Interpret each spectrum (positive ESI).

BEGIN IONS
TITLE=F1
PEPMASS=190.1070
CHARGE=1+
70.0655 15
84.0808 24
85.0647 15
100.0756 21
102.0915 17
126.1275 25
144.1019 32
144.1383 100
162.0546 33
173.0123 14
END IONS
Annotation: Ion formula C8H16NO4+; adduct and structure open. Observed at 27 s.

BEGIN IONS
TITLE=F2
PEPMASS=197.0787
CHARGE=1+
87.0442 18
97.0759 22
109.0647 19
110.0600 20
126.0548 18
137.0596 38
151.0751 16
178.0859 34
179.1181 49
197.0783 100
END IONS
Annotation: Small ions: 126.0548 C6H8NO2+, 87.0442 C4H7O2+. No confident formula. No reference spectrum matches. Observed at 29 s.

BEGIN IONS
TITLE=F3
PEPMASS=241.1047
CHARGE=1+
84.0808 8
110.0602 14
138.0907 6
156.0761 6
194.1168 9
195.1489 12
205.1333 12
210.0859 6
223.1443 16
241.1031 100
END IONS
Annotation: Small ions: 110.0602 C6H8NO+, 84.0808 C5H10N+. Possible markers: 84.0808 (lysine or pipecolate immonium). No confident formula. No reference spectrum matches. Observed at 30 s.

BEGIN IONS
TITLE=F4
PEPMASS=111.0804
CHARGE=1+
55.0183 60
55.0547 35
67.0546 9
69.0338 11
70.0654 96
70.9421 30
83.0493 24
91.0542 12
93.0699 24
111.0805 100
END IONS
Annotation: Neutral losses: H2O to 93.0699, C2H4 to 83.0493, C3H6 to 69.0338, C4H8 to 55.0183. Small ions: 93.0699 C7H9+, 83.0493 C5H7O+, 70.0654 C4H8N+, 69.0338 C4H5O+, 67.0546 C5H7+, 55.0547 C4H7+, 55.0183 C3H3O+. Possible markers: 70.0654 (proline immonium). No confident formula. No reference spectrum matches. Observed at 30 s.

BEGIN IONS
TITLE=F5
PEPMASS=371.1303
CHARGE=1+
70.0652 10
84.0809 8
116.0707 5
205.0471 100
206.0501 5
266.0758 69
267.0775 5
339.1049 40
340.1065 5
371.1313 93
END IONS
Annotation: Neutral losses: CH4O to 339.1049. Small ions: 116.0707 C5H10NO2+, 84.0809 C5H10N+, 70.0652 C4H8N+. No confident formula. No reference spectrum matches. Observed at 32 s.

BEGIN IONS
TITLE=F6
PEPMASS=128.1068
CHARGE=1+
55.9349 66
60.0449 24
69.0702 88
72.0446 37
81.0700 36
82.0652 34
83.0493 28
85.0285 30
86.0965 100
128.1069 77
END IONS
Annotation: Ion C7H14NO+, likely [M+H]+ of C7H13NO; structure open. Confidence 0.84. Observed at 33 s.
Assigned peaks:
  128.1069 = precursor
  86.0965 = C5H12N+ (C2H2O lost)
  83.0493 = C5H7O+ (C2H7N lost)
  82.0652 = C5H8N+ (C2H6O lost)
  81.0700 = C6H9+ (CH5NO lost)
  72.0446 = C3H6NO+ (C4H8 lost)
  69.0702 = C5H9+ (C2H5NO lost)
  60.0449 = C2H6NO+ (C5H8 lost)

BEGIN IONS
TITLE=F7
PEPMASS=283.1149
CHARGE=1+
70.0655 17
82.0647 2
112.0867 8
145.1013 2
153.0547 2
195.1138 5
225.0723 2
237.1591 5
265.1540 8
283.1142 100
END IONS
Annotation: Small ions: 145.1013 C11H13+, 112.0867 C5H10N3+, 82.0647 C5H8N+, 70.0655 C4H8N+. Possible markers: 70.0655 (proline immonium). No confident formula. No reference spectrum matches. Observed at 34 s.

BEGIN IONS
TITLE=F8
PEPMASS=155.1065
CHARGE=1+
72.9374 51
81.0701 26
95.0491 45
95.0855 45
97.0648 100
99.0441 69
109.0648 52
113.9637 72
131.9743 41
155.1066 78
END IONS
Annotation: Neutral losses: C2H6O to 109.0648, C4H8 to 99.0441, C2H4O2 to 95.0855. Small ions: 109.0648 C7H9O+, 99.0441 C5H7O2+, 97.0648 C6H9O+, 95.0855 C7H11+, 95.0491 C6H7O+, 81.0701 C6H9+. No confident formula. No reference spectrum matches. Observed at 34 s.

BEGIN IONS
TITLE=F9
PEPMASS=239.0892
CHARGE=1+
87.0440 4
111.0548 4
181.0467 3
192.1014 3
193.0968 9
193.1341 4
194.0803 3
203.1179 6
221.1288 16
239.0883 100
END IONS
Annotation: Small ions: 111.0548 C5H7N2O+, 87.0440 C4H7O2+. No confident formula. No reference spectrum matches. Observed at 34 s.

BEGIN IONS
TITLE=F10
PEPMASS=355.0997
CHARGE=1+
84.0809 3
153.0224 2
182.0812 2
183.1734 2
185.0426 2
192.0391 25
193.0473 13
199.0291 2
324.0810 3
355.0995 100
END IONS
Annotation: Neutral losses: C6H10O5 to 193.0473. Small ions: 84.0809 C5H10N+. No confident formula. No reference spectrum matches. Observed at 34 s.

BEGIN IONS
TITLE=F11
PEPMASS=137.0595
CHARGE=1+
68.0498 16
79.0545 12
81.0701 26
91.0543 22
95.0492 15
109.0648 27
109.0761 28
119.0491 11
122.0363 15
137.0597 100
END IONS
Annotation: Ion formula C8H9O2+; adduct and structure open. May be an in-source fragment. Confidence 1.00. Observed at 35 s.
Assigned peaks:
  137.0597 = precursor
  122.0363 = C7H6O2+•
  119.0491 = C8H7O+ (H2O lost)
  109.0648 = C7H9O+ (CO lost)
  95.0492 = C6H7O+ (C2H2O lost)
  91.0543 = C7H7+ (CH2O2 lost)
  81.0701 = C6H9+ (C2O2 lost)
  79.0545 = C6H7+ (C2H2O2 lost)

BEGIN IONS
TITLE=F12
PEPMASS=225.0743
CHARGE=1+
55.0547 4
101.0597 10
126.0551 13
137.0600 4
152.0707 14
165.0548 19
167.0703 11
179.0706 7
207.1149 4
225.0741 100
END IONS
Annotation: Small ions: 152.0707 C8H10NO2+, 137.0600 C8H9O2+, 101.0597 C5H9O2+, 55.0547 C4H7+. No confident formula. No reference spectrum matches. Observed at 37 s.

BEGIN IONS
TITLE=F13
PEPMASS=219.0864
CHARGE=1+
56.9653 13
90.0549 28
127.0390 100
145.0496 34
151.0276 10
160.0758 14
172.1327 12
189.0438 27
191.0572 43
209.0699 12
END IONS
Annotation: Best ion formula, uncertain: C9H15O6+. This scan alone may not settle the call. Observed at 37 s.

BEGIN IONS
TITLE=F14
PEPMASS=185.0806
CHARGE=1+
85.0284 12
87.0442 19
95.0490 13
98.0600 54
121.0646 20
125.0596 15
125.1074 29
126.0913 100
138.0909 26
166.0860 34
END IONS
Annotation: Ion formula C9H13O4+; adduct and structure open. Some main peaks are unassigned, so the spectrum may be mixed. Observed at 38 s.

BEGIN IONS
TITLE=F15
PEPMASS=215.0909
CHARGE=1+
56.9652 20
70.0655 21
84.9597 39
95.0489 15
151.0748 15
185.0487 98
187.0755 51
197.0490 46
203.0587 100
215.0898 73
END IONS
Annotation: Neutral losses: CH2O2 + H2O to 151.0748. Small ions: 95.0489 C6H7O+, 70.0655 C4H8N+. Possible markers: 70.0655 (proline immonium). No confident formula. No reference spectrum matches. Observed at 38 s.

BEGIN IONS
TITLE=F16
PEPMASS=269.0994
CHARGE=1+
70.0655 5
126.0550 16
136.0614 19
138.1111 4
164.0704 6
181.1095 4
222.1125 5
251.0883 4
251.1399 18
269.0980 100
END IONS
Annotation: Neutral losses: H2O to 251.0883. Small ions: 136.0614 C5H6N5+, 126.0550 C6H8NO2+, 70.0655 C4H8N+. Possible markers: 136.0614 (protonated adenine), 70.0655 (proline immonium). No confident formula. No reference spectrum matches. Observed at 39 s.

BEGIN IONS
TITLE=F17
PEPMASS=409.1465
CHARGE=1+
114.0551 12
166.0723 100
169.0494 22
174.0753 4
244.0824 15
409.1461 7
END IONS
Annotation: Small ions: 166.0723 C6H8N5O+, 114.0551 C5H8NO2+. Tentative formulas, best first: C16H21N6O7+ 0.44. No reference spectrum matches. Observed at 40 s.

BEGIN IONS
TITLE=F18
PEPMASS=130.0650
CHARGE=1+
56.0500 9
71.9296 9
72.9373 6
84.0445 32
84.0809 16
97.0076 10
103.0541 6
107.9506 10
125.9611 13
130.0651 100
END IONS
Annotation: Best ion formula, uncertain: C9H8N+. This spectrum alone may not be enough to confirm it. Observed at 42 s.

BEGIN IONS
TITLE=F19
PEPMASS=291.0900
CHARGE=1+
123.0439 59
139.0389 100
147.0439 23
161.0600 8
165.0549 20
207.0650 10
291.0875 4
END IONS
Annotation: Small ions: 139.0389 C7H7O3+, 123.0439 C7H7O2+. Tentative formulas, best first: C12H19O6S+ 0.11. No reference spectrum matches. Observed at 42 s.

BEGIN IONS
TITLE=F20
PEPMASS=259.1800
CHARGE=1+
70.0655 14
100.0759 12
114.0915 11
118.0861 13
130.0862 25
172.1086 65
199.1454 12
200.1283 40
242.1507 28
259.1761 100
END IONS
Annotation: Small ions: 114.0915 C6H12NO+, 100.0759 C5H10NO+, 70.0655 C4H8N+. Possible markers: 70.0655 (proline immonium). No confident formula. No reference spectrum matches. Observed at 43 s.

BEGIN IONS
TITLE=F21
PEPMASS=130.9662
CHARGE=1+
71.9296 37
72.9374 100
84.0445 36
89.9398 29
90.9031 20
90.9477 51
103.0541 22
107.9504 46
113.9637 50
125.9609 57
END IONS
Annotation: Reads as inorganic or metal-containing ion. Confidence 0.80. Observed at 44 s.

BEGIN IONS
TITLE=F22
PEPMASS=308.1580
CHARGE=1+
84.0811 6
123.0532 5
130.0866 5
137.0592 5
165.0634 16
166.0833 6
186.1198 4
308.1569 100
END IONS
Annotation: Best ion formula, uncertain: C13H23N3NaO4+. Confidence 0.51. Observed at 44 s.
Assigned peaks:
  308.1569 = precursor
  166.0833 = C7H13NNaO2+
  165.0634 = C6H10N2NaO2+
  137.0592 = C8H9O2+
  130.0866 = C6H12NO2+
  123.0532 = C4H8N2NaO+
  84.0811 = C5H10N+

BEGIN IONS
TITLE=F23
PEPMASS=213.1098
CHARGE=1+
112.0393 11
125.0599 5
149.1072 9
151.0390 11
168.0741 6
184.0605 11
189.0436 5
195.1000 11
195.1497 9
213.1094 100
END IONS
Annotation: Neutral losses: H2O to 195.1000. Small ions: 149.1072 C9H13N2+. No confident formula. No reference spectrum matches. Observed at 45 s.

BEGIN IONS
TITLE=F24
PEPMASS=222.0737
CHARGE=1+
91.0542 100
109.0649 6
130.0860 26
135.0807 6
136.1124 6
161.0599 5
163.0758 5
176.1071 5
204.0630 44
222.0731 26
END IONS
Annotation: Best ion formula, uncertain: C9H13NNaO4+. Confidence 0.61. Observed at 46 s.
Assigned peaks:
  222.0731 = precursor
  204.0630 = C9H11NNaO3+ (H2O lost)
  130.0860 = C6H12NO2+ (C3HNaO2 lost)
  109.0649 = C7H9O+
  91.0542 = C7H7+

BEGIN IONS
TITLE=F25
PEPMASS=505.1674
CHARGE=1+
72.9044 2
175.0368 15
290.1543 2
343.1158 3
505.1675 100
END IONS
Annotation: Best ion formula, uncertain: C23H30NaO11+. Confidence 0.74. Observed at 47 s.
Assigned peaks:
  505.1675 = precursor
  343.1158 = C17H20NaO6+
  175.0368 = C8H8NaO3+

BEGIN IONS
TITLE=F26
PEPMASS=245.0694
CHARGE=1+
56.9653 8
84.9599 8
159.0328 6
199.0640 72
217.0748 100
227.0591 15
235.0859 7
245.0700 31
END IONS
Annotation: Reads as metal adduct ion. Confidence 0.85. Observed at 49 s.

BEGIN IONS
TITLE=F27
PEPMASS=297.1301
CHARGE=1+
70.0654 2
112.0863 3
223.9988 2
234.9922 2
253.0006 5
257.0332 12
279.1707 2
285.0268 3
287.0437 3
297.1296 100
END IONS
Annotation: Small ions: 112.0863 C5H10N3+, 70.0654 C4H8N+. Possible markers: 70.0654 (proline immonium). No confident formula. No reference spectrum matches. Observed at 51 s.

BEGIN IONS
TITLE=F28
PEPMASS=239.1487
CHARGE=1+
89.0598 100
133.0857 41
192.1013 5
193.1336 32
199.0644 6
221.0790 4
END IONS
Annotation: Tentatively pentaethylene glycol, OCCOCCOCCOCCOCCO (C10H22O6, [M+H]+). This scan alone may not settle the call. Confidence 0.52. Observed at 51 s.
Ranked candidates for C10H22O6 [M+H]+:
  pentaethylene glycol, OCCOCCOCCOCCOCCO, p=52%
  something else, p=48%
Assigned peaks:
  89.0598 = C4H9O2+

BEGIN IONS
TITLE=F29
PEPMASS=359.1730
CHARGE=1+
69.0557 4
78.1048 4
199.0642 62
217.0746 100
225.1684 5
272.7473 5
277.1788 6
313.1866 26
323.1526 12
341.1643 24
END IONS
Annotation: Neutral losses: 2 H2O to 323.1526. Tentative formulas, best first: C14H33O6P2+ 0.17. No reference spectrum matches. Observed at 52 s.

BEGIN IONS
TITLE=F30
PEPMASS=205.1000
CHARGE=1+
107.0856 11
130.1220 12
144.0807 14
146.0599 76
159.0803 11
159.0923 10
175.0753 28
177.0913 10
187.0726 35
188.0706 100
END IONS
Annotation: No confident formula. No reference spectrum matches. Observed at 53 s.

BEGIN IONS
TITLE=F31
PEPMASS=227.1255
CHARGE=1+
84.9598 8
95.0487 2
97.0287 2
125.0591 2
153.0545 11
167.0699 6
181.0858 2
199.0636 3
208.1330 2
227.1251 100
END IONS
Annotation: Small ions: 153.0545 C8H9O3+. No confident formula. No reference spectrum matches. Observed at 57 s.

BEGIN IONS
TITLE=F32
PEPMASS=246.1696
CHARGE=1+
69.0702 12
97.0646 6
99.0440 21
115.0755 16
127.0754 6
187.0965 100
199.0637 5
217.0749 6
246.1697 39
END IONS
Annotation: Ion C12H24NO4+, likely [M]+ of C12H24NO4; structure open. Class: Organonitrogen compounds. Confidence 0.88. Observed at 57 s.
Assigned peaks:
  246.1697 = precursor
  187.0965 = C9H15O4+ (C3H9N lost)
  127.0754 = C7H11O2+
  115.0755 = C6H11O2+
  99.0440 = C5H7O2+
  97.0646 = C6H9O+
  69.0702 = C5H9+

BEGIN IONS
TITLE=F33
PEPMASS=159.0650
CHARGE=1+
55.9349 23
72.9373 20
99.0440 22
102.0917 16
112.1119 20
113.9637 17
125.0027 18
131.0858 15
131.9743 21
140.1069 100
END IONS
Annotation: Best ion formula, uncertain: C7H11O4+. This ion alone may not settle the call. Some main peaks are unassigned, so the spectrum may be mixed. Observed at 58 s.

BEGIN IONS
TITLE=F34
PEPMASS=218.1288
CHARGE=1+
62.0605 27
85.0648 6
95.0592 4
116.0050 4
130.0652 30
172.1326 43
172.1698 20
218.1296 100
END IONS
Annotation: Small ions: 130.0652 C9H8N+, 85.0648 C5H9O+. Possible markers: 130.0652 (indole methylene). No confident formula. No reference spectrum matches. Observed at 59 s.

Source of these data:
Species: Homo sapiens
Instrument: Q Exactive
Preparation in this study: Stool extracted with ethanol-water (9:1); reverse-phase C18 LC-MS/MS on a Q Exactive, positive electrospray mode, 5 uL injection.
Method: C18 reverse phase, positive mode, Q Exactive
Extract: ethanol-water (9:1)
Treatment: sleep restriction/sleep loss
Material: stool
Time: visit 2
Data set: ONR Primary - Stool
Repository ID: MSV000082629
